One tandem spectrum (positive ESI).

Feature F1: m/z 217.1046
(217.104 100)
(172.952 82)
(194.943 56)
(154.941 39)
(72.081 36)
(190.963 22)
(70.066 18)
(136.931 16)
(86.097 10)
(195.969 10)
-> Reads as inorganic or metal-containing ion. A better scan would help confirm this. Confidence 0.78. Elutes at 1.1 min.

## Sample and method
Sample origin: Mus musculus
MS platform: Q Exactive Plus
Study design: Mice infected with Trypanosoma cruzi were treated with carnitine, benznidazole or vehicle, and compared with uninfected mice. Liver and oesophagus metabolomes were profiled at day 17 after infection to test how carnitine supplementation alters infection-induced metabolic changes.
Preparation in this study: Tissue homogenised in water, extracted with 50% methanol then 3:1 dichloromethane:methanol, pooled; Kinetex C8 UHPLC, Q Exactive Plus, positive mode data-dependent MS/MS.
This injection: time: 17 days after infection; treatment: infected, vehicle (water); material: liver; health: acute Chagas disease; method: C8 column, positive mode, Q Exactive Plus; strain: C3H/HeJ
Title: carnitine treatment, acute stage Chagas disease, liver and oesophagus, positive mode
